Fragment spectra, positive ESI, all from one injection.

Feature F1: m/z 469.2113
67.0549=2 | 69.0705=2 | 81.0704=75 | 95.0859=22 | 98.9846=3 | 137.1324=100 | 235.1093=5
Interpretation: Small ions: 137.1324 C10H17+, 95.0859 C7H11+, 81.0704 C6H9+. Formula candidates: C20H39O8P2+ (score 0.47, explains 84%); C25H35NaO5P+ (score 0.17, explains 84%). Eluted at 326 s.

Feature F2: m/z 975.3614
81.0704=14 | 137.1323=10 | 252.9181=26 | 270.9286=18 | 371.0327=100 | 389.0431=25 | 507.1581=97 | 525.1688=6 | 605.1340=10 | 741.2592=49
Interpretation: Small ions: 137.1323 C10H17+, 81.0704 C6H9+. Eluted at 325 s.

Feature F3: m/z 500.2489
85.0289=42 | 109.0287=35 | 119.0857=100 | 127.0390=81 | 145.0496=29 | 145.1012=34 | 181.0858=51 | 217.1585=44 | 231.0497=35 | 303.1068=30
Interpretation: Ion C24H38NO10+, likely [M+NH4]+ of C24H34O10; structure open. Eluted at 355 s.
Assigned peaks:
  m/z 85.0289 C4H5O2+
  m/z 109.0287 C6H5O2+
  m/z 119.0857 C9H11+
  m/z 127.0390 C6H7O3+
  m/z 145.0496 C6H9O4+
  m/z 145.1012 C11H13+
  m/z 181.0858 C10H13O3+
  m/z 217.1585 C15H21O+
  m/z 231.0497 C9H11O7+
  m/z 303.1068 C13H19O8+ loss of C11H19NO2

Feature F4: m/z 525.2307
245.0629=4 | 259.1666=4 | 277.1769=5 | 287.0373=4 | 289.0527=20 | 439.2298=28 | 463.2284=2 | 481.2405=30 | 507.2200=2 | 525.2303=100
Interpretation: Ion C24H38NaO11+, likely [M+Na]+ of C24H38O11; structure open. Eluted at 354 s.
Assigned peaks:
  m/z 245.0629 C8H14NaO7+
  m/z 259.1666 C15H24NaO2+
  m/z 277.1769 C15H26NaO3+
  m/z 287.0373 C9H12NaO9+
  m/z 289.0527 C9H14NaO9+
  m/z 439.2298 C21H36NaO8+ loss of C3H2O3
  m/z 481.2405 C23H38NaO9+ loss of CO2
  m/z 507.2200 C24H36NaO10+ loss of H2O
  m/z 525.2303 C24H38NaO11+ (precursor)

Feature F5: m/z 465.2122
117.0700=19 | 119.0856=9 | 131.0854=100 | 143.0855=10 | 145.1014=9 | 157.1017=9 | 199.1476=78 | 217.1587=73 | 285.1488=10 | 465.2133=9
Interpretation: Ion formula probably C24H33O9+. Another ion of the same compound would help confirm this. Eluted at 365 s.
Assigned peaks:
  m/z 117.0700 C9H9+
  m/z 119.0856 C9H11+
  m/z 131.0854 C10H11+
  m/z 143.0855 C11H11+
  m/z 145.1014 C11H13+
  m/z 157.1017 C12H13+
  m/z 199.1476 C15H19+
  m/z 217.1587 C15H21O+
  m/z 285.1488 C18H21O3+ loss of C6H12O6
  m/z 465.2133 C24H33O9+ (precursor)

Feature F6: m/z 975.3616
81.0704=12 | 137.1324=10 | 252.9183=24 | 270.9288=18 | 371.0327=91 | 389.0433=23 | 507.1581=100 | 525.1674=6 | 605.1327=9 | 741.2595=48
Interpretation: Small ions: 137.1324 C10H17+, 81.0704 C6H9+. Eluted at 328 s.

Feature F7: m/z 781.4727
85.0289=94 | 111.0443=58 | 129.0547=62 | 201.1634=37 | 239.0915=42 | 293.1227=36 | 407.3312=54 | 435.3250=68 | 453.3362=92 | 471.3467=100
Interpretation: [M+H]+ of C42H68O13; a weak lead is CC1OC(OC2CCC3(C)C(CCC4(C)C3CC=C3C5CC(C)(C)CCC5(C(=O)O)CCC34C)C2(C)CO)C(OC2OC(CO)C(O)C(O)C2O)C(O)C1O or something close to it. Eluted at 355 s.
Assigned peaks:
  m/z 85.0289 C4H5O2+
  m/z 111.0443 C6H7O2+
  m/z 129.0547 C6H9O3+
  m/z 201.1634 C15H21+
  m/z 239.0915 C12H15O5+
  m/z 293.1227 C12H21O8+
  m/z 407.3312 C29H43O+
  m/z 435.3250 C30H43O2+
  m/z 453.3362 C30H45O3+
  m/z 471.3467 C30H47O4+

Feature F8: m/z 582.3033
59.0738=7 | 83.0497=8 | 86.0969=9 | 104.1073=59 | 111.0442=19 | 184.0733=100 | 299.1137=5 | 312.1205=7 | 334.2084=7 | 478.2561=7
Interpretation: Small ions: 111.0442 C6H7O2+, 104.1073 C5H14NO+, 86.0969 C5H12N+, 83.0497 C5H7O+. Eluted at 344 s.

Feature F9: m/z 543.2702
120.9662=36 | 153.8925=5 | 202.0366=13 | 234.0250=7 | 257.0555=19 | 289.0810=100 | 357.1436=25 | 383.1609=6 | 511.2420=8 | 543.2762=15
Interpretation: Ion formula probably C29H39N2O8+. Another ion of the same compound would help confirm this. Eluted at 362 s.

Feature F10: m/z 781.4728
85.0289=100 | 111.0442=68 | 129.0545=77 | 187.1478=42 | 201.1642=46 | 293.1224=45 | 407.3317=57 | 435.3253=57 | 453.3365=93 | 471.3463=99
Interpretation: [M+H]+ of C42H68O13; a weak lead is CC1OC(OC2CCC3(C)C(CCC4(C)C3CC=C3C5CC(C)(C)CCC5(C(=O)O)CCC34C)C2(C)CO)C(OC2OC(CO)C(O)C(O)C2O)C(O)C1O or something close to it. Eluted at 352 s.
Assigned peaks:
  m/z 85.0289 C4H5O2+
  m/z 111.0442 C6H7O2+
  m/z 129.0545 C6H9O3+
  m/z 187.1478 C14H19+
  m/z 201.1642 C15H21+
  m/z 407.3317 C29H43O+
  m/z 435.3253 C30H43O2+
  m/z 453.3365 C30H45O3+
  m/z 471.3463 C30H47O4+

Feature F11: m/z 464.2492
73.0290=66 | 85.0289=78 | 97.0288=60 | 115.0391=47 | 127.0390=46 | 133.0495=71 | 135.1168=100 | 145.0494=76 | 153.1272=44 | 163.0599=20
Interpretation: [M+NH4]+ of C21H34O10; a weak lead is CC1(C)C2C=C(COC3OC(COC4OCC(O)(CO)C4O)C(O)C(O)C3O)CC1C2 or something close to it. Likely class: Prenol lipids. Eluted at 313 s.
Ranked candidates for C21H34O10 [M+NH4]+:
  CC1(C)C2CC=C(COC3OC(COC4OCC(O)(CO)C4O)C(O)C(O)C3O)C1C2 (0.07)
  CC1(C)C2CC=C(COC3OC(COC4OC(CO)C(O)C4O)C(O)C(O)C3O)C1C2 (0.06)
  CC1(C)C2C=C(COC3OC(COC4OCC(O)(CO)C4O)C(O)C(O)C3O)CC1C2 (0.06)
  CC1(C)C2CC=C(COC3OC(COC4OCC(O)C(O)C4O)C(O)C(O)C3O)C1C2 (0.05)
  something else (0.76)
Assigned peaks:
  m/z 73.0290 C3H5O2+
  m/z 85.0289 C4H5O2+
  m/z 97.0288 C5H5O2+
  m/z 115.0391 C5H7O3+
  m/z 127.0390 C6H7O3+
  m/z 133.0495 C5H9O4+
  m/z 135.1168 C10H15+
  m/z 145.0494 C6H9O4+
  m/z 153.1272 C10H17O+
  m/z 163.0599 C6H11O5+

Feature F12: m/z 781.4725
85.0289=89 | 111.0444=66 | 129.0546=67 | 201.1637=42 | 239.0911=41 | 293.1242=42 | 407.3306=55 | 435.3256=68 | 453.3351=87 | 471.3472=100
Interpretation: [M+H]+ of C42H68O13; a weak lead is CC1OC(OC2CCC3(C)C(CCC4(C)C3CC=C3C5CC(C)(C)CCC5(C(=O)O)CCC34C)C2(C)CO)C(OC2OC(CO)C(O)C(O)C2O)C(O)C1O or something close to it. Eluted at 357 s.
Assigned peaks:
  m/z 85.0289 C4H5O2+
  m/z 111.0444 C6H7O2+
  m/z 129.0546 C6H9O3+
  m/z 201.1637 C15H21+
  m/z 239.0911 C12H15O5+
  m/z 293.1242 C12H21O8+
  m/z 407.3306 C29H43O+
  m/z 435.3256 C30H43O2+
  m/z 471.3472 C30H47O4+

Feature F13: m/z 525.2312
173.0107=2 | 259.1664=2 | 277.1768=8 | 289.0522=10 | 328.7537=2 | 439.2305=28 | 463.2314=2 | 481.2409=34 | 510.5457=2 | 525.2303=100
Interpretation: Ion C24H38NaO11+, likely [M+Na]+ of C24H38O11; structure open. Eluted at 363 s.
Assigned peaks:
  m/z 259.1664 C15H24NaO2+
  m/z 277.1768 C15H26NaO3+
  m/z 439.2305 C21H36NaO8+ loss of C3H2O3
  m/z 463.2314 C23H36NaO8+ loss of CH2O3
  m/z 481.2409 C23H38NaO9+ loss of CO2
  m/z 525.2303 C24H38NaO11+ (precursor)

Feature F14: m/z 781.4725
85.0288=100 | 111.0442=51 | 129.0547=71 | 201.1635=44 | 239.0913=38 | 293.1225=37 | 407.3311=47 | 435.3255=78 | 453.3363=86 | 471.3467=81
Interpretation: [M+H]+ of C42H68O13; a weak lead is CC1OC(OC2CCC3(C)C(CCC4(C)C3CC=C3C5CC(C)(C)CCC5(C(=O)O)CCC34C)C2(C)CO)C(OC2OC(CO)C(O)C(O)C2O)C(O)C1O or something close to it. Eluted at 340 s.
Assigned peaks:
  m/z 85.0288 C4H5O2+
  m/z 111.0442 C6H7O2+
  m/z 129.0547 C6H9O3+
  m/z 201.1635 C15H21+
  m/z 239.0913 C12H15O5+
  m/z 293.1225 C12H21O8+
  m/z 407.3311 C29H43O+
  m/z 435.3255 C30H43O2+
  m/z 453.3363 C30H45O3+
  m/z 471.3467 C30H47O4+

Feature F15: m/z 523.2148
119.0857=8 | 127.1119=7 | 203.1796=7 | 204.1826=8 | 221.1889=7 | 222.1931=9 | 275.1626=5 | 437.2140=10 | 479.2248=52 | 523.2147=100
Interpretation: Ion formula probably C24H36NaO11+. Eluted at 324 s.
Assigned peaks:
  m/z 119.0857 C9H11+
  m/z 127.1119 C8H15O+
  m/z 203.1796 C15H23+
  m/z 275.1626 C15H24NaO3+
  m/z 437.2140 C21H34NaO8+ loss of C3H2O3
  m/z 479.2248 C23H36NaO9+ loss of CO2
  m/z 523.2147 C24H36NaO11+ (precursor)

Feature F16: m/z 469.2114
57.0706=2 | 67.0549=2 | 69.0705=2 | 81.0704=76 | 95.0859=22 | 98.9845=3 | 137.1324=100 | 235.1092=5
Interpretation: Small ions: 137.1324 C10H17+, 95.0859 C7H11+, 81.0704 C6H9+. Formula candidates: C20H39O8P2+ (score 0.37, explains 87%); C25H35NaO5P+ (score 0.11, explains 87%). Eluted at 328 s.

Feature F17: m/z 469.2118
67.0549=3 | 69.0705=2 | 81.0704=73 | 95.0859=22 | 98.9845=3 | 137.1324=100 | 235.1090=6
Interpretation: Small ions: 137.1324 C10H17+, 95.0859 C7H11+, 81.0704 C6H9+. Formula candidates: C20H39O8P2+ (score 0.13, explains 86%). Eluted at 325 s.

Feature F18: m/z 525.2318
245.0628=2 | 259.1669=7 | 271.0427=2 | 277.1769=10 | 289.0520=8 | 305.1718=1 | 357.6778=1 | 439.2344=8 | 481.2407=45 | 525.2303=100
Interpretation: Ion C24H38NaO11+, likely [M+Na]+ of C24H38O11; structure open. Eluted at 367 s.
Assigned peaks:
  m/z 259.1669 C15H24NaO2+
  m/z 277.1769 C15H26NaO3+
  m/z 439.2344 C23H35O8+ loss of CH3NaO3
  m/z 481.2407 C23H38NaO9+ loss of CO2
  m/z 525.2303 C24H38NaO11+ (precursor)

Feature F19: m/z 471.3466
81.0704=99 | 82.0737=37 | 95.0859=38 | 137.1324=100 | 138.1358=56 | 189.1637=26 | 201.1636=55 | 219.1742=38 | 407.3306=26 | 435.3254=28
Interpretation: Ion C30H47O4+, likely [M+H]+ of C30H46O4; structure open. Likely class: Prenol lipids. Eluted at 324 s.
Ranked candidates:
  CC1(C)CCC2(C(=O)O)CCC3(C)C(=CCC4C5(C)CCC(=O)C(C)(CO)C5CCC43C)C2C1 as [M+H]+ (0.08)
  C=C(C)C1CCC2(C(=O)O)CCC3(C)C(CCC4C5(C)CCC(=O)C(C)(C)C5C(O)CC43C)C12 as [M+H]+ (0.07)
  Asiatic Acid, CC1CCC2(C(=O)O)CCC3(C)C(=CCC4C5(C)CC(O)C(O)C(C)(CO)C5CCC43C)C2C1C as [M+H-H2O]+ (0.03)
  something else (0.82)
Assigned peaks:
  m/z 81.0704 C6H9+
  m/z 95.0859 C7H11+
  m/z 137.1324 C10H17+
  m/z 189.1637 C14H21+
  m/z 201.1636 C15H21+
  m/z 219.1742 C15H23O+
  m/z 407.3306 C29H43O+ loss of CH2O2 + H2O
  m/z 435.3254 C30H43O2+ loss of 2 H2O

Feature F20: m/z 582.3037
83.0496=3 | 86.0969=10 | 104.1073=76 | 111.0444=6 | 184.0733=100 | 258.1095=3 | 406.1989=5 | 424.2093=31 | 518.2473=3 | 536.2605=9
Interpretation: Small ions: 111.0444 C6H7O2+, 104.1073 C5H14NO+, 86.0969 C5H12N+. Eluted at 346 s.

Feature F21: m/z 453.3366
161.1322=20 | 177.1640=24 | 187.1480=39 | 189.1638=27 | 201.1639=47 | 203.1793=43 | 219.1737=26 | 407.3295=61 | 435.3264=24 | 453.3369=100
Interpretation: Composition C30H45O3+; not identified further. Likely class: Prenol lipids. Eluted at 365 s.
Assigned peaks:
  m/z 161.1322 C12H17+
  m/z 177.1640 C13H21+
  m/z 187.1480 C14H19+
  m/z 189.1638 C14H21+
  m/z 201.1639 C15H21+
  m/z 203.1793 C15H23+
  m/z 219.1737 C15H23O+
  m/z 435.3264 C30H43O2+ loss of H2O
  m/z 453.3369 C30H45O3+ (precursor)

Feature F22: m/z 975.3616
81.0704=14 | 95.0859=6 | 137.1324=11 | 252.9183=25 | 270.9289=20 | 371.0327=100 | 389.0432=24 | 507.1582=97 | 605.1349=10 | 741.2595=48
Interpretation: Small ions: 137.1324 C10H17+, 95.0859 C7H11+, 81.0704 C6H9+. Eluted at 327 s.

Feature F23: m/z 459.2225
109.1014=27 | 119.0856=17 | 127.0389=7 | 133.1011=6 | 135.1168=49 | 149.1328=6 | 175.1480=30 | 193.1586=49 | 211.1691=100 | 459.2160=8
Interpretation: [M+H]+ of C22H34O10; a weak lead is CC1=CC(=O)CC(C)(C)C1CCC(C)OC1OC(COC(=O)CC(=O)O)C(O)C(O)C1O or something close to it. Likely class: Fatty Acyls. Eluted at 312 s.
Ranked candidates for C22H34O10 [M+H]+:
  CC1=CC(=O)CC(C)(C)C1CCC(C)OC1OC(COC(=O)CC(=O)O)C(O)C(O)C1O (0.70)
  something else (0.30)
Assigned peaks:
  m/z 109.1014 C8H13+
  m/z 119.0856 C9H11+
  m/z 127.0389 C6H7O3+
  m/z 133.1011 C10H13+
  m/z 135.1168 C10H15+
  m/z 149.1328 C11H17+
  m/z 175.1480 C13H19+
  m/z 193.1586 C13H21O+
  m/z 211.1691 C13H23O2+

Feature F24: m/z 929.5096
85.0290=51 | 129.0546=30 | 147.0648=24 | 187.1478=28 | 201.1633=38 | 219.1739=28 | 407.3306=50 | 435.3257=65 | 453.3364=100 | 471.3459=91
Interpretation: [M+H]+ of C47H76O18; a weak lead is CC1OC(OC2C(OC(=O)C34CCC(C)(C)CC3C3=CCC5C6(C)CC(O)C(OC7OCC(O)C(O)C7O)C(C)(CO)C6CCC5(C)C3(C)CC4)OC(CO)C(O)C2O)C(O)C(O)C1O or something close to it. Likely class: Prenol lipids. Eluted at 322 s.
Assigned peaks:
  m/z 85.0290 C4H5O2+
  m/z 129.0546 C6H9O3+
  m/z 147.0648 C6H11O4+
  m/z 187.1478 C14H19+
  m/z 201.1633 C15H21+
  m/z 219.1739 C15H23O+
  m/z 407.3306 C29H43O+
  m/z 435.3257 C30H43O2+
  m/z 453.3364 C30H45O3+
  m/z 471.3459 C30H47O4+

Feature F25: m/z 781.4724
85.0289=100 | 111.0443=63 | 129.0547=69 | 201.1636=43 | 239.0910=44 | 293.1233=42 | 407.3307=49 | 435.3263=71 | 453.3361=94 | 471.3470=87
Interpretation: [M+H]+ of C42H68O13; a weak lead is CC1OC(OC2CCC3(C)C(CCC4(C)C3CC=C3C5CC(C)(C)CCC5(C(=O)O)CCC34C)C2(C)CO)C(OC2OC(CO)C(O)C(O)C2O)C(O)C1O or something close to it. Eluted at 356 s.
Assigned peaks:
  m/z 85.0289 C4H5O2+
  m/z 111.0443 C6H7O2+
  m/z 129.0547 C6H9O3+
  m/z 201.1636 C15H21+
  m/z 239.0910 C12H15O5+
  m/z 293.1233 C12H21O8+
  m/z 407.3307 C29H43O+
  m/z 435.3263 C30H43O2+
  m/z 453.3361 C30H45O3+
  m/z 471.3470 C30H47O4+

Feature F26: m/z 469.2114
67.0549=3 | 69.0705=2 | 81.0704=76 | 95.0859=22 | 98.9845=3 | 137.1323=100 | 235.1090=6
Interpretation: Small ions: 137.1323 C10H17+, 95.0859 C7H11+, 81.0704 C6H9+. Formula candidates: C20H39O8P2+ (score 0.41, explains 84%); C25H35NaO5P+ (score 0.12, explains 84%). Eluted at 324 s.

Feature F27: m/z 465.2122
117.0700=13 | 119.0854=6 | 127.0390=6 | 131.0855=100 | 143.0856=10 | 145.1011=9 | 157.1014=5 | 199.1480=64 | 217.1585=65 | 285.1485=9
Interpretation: Ion formula probably C24H33O9+. Another ion of the same compound would help confirm this. Eluted at 364 s.
Assigned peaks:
  m/z 117.0700 C9H9+
  m/z 119.0854 C9H11+
  m/z 127.0390 C6H7O3+
  m/z 131.0855 C10H11+
  m/z 143.0856 C11H11+
  m/z 145.1011 C11H13+
  m/z 157.1014 C12H13+
  m/z 199.1480 C15H19+
  m/z 217.1585 C15H21O+
  m/z 285.1485 C18H21O3+ loss of C6H12O6

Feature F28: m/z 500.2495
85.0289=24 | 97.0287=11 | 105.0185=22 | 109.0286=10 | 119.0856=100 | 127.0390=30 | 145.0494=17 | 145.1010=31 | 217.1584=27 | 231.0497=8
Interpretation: Ion C24H38NO10+, likely [M+NH4]+ of C24H34O10; structure open. Eluted at 372 s.
Assigned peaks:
  m/z 85.0289 C4H5O2+
  m/z 97.0287 C5H5O2+
  m/z 105.0185 C3H5O4+
  m/z 109.0286 C6H5O2+
  m/z 119.0856 C9H11+
  m/z 127.0390 C6H7O3+
  m/z 145.0494 C6H9O4+
  m/z 145.1010 C11H13+
  m/z 217.1584 C15H21O+
  m/z 231.0497 C9H11O7+

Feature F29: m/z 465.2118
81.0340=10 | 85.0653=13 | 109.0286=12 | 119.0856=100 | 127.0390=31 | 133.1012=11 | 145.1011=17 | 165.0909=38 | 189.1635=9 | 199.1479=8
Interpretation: Ion formula probably C24H33O9+. Another ion of the same compound would help confirm this. Eluted at 371 s.
Assigned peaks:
  m/z 81.0340 C5H5O+
  m/z 85.0653 C5H9O+
  m/z 109.0286 C6H5O2+
  m/z 119.0856 C9H11+
  m/z 127.0390 C6H7O3+
  m/z 133.1012 C10H13+
  m/z 145.1011 C11H13+
  m/z 165.0909 C10H13O2+
  m/z 189.1635 C14H21+
  m/z 199.1479 C15H19+

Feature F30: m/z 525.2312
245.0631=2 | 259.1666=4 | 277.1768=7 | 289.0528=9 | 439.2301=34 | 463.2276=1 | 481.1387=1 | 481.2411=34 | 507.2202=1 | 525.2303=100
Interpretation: Ion C24H38NaO11+, likely [M+Na]+ of C24H38O11; structure open. Eluted at 362 s.
Assigned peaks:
  m/z 245.0631 C8H14NaO7+
  m/z 259.1666 C15H24NaO2+
  m/z 277.1768 C15H26NaO3+
  m/z 289.0528 C9H14NaO9+
  m/z 439.2301 C21H36NaO8+ loss of C3H2O3
  m/z 481.2411 C23H38NaO9+ loss of CO2
  m/z 507.2202 C24H36NaO10+ loss of H2O
  m/z 525.2303 C24H38NaO11+ (precursor)

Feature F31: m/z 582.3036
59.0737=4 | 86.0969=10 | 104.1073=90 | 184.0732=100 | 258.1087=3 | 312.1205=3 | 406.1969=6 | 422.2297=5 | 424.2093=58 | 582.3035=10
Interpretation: Formula candidates: C26H49NO11P+ (score 0.67, explains 84%); C31H45NNaO8+ (score 0.32, explains 84%). The first would be C26H48NO11P as [M+H]+. Assuming C26H49NO11P+: peaks explained: 424.2093 C18H35NO8P+, 422.2297 C19H37NO7P+, 184.0732 C5H15NO4P+, 104.1073 C5H14NO+, 86.0969 C5H12N+. Eluted at 342 s.

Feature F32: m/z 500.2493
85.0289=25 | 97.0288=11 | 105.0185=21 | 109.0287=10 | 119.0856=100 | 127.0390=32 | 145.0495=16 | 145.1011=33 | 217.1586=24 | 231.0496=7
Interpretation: Ion C24H38NO10+, likely [M+NH4]+ of C24H34O10; structure open. Eluted at 371 s.
Assigned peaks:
  m/z 85.0289 C4H5O2+
  m/z 97.0288 C5H5O2+
  m/z 105.0185 C3H5O4+
  m/z 109.0287 C6H5O2+
  m/z 119.0856 C9H11+
  m/z 127.0390 C6H7O3+
  m/z 145.0495 C6H9O4+
  m/z 145.1011 C11H13+
  m/z 217.1586 C15H21O+
  m/z 231.0496 C9H11O7+

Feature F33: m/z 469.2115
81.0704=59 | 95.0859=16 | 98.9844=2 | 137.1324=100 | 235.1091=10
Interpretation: Ion formula probably C29H29N2O4+. Another ion of the same compound would help confirm this. Eluted at 329 s.
Assigned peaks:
  m/z 81.0704 C6H9+
  m/z 95.0859 C7H11+
  m/z 137.1324 C10H17+

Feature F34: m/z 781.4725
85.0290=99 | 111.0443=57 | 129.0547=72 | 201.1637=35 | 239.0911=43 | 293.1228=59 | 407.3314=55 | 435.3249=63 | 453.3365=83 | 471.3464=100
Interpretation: [M+H]+ of C42H68O13; a weak lead is CC1OC(OC2CCC3(C)C(CCC4(C)C3CC=C3C5CC(C)(C)CCC5(C(=O)O)CCC34C)C2(C)CO)C(OC2OC(CO)C(O)C(O)C2O)C(O)C1O or something close to it. Eluted at 344 s.
Assigned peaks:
  m/z 85.0290 C4H5O2+
  m/z 111.0443 C6H7O2+
  m/z 129.0547 C6H9O3+
  m/z 201.1637 C15H21+
  m/z 239.0911 C12H15O5+
  m/z 293.1228 C12H21O8+
  m/z 407.3314 C29H43O+
  m/z 435.3249 C30H43O2+
  m/z 453.3365 C30H45O3+
  m/z 471.3464 C30H47O4+

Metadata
Species: Paeonia
MS platform: Orbitrap Fusion
Material: leaf
Setting: botanical garden, adult live plants
Dataset: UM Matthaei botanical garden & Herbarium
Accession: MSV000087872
